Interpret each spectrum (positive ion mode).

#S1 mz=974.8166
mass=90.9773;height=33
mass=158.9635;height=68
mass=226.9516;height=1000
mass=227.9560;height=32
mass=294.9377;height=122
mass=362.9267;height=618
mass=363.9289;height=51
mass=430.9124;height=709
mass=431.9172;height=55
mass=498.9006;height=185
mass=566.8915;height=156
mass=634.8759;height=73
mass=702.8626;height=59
Probably not a sample metabolite as such: salt cluster ion, C14H14O28Na15+. (p = 0.65). tR 12.0 min.

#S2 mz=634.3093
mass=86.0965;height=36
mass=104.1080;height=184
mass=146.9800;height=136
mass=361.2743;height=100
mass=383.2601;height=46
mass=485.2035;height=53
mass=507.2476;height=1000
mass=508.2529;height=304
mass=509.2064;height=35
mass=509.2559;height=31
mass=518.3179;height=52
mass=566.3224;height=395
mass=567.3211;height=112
Candidate ion formulas, none certain: C33H45N3NaO8+ 0.14. tR 6.4 min.

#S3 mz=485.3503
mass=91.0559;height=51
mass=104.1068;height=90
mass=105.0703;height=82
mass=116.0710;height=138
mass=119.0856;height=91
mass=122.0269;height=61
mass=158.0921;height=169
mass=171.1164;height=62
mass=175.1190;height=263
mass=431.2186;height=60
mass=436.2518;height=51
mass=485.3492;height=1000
By mass alone: 171.1164 C13H15+, 158.0921 C6H12N3O2+, 119.0856 C9H11+, 116.0710 C5H10NO2+, 105.0703 C8H9+, 104.1068 C5H14NO+. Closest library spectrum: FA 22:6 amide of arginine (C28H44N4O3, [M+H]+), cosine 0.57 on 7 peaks; too weak to name it. tR 6.0 min.

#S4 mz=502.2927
mass=86.0969;height=50 = C5H12N+
mass=104.1070;height=251 = C5H14NO+
mass=146.9804;height=61
mass=173.0195;height=46
mass=186.0748;height=34
mass=195.0040;height=40
mass=313.2759;height=44
mass=314.2742;height=110
mass=315.2804;height=62
mass=330.2781;height=63
mass=339.2881;height=37
mass=361.2724;height=46 = C21H38NaO3+ loss of C2H8NO4P
mass=443.2527;height=180 = C21H41NaO6P+ loss of C2H5NO
mass=444.2551;height=49
mass=445.2696;height=1000 = C21H43NaO6P+ loss of C2H3NO
mass=446.2692;height=104
mass=459.2456;height=107
Likely formula C23H46NO7P ([M+Na]+, ion C23H46NNaO7P+). (p = 0.93). tR 6.7 min.

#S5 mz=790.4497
mass=86.0980;height=51
mass=120.0807;height=56 = C8H10N+
mass=129.1014;height=54 = C6H13N2O+
mass=136.0748;height=59
mass=199.1800;height=128 = C11H23N2O+
mass=227.1733;height=346
mass=228.1770;height=76
mass=229.1544;height=48 = C11H21N2O3+
mass=233.1624;height=62
mass=242.1475;height=62
mass=243.1344;height=65
mass=245.0780;height=79 = C10H9N6O2+
mass=247.1126;height=57 = C18H15O+
mass=263.1378;height=59
mass=287.0840;height=80
mass=302.1484;height=1000
mass=303.1525;height=158
mass=310.2130;height=54 = C16H28N3O3+
mass=326.2452;height=260
mass=416.1303;height=107 = C17H18N7O6+
mass=461.3092;height=47 = C20H41N6O6+
mass=465.2115;height=120
mass=466.2175;height=86 = C22H32N3O8+
mass=489.3074;height=83 = C26H41N4O5+
mass=529.2123;height=58
mass=600.2497;height=60
mass=701.2449;height=45
mass=790.4551;height=42 = precursor
Tentatively CCC(C)C(NC(=O)C(N)CC(C)C)C(=O)NC(C(=O)NC(Cc1ccc(O)cc1)C(=O)N1CCCC1C(=O)NC(Cc1c[nH]c2ccccc12)C(=O)O)C(C)C or a related isomer (C42H59N7O8, [M+H]+). Likely class: Polypeptides. (p = 0.51). tR 4.6 min.
Candidates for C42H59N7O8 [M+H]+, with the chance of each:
CCC(C)C(NC(=O)C(N)CC(C)C)C(=O)NC(C(=O)NC(Cc1ccc(O)cc1)C(=O)N1CCCC1C(=O)NC(Cc1c[nH]c2ccccc12)C(=O)O)C(C)C: 31%
not listed: 69%

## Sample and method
Sample origin: Kyphosus vaigiensis
Instrument: maXis
Preparation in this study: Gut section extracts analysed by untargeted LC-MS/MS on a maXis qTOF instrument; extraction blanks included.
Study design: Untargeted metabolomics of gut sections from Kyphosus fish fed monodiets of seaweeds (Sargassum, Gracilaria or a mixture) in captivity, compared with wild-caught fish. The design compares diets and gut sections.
Sample metadata: treatment: Gracilaria diet; material: pyloric caeca; setting: farmed
Project: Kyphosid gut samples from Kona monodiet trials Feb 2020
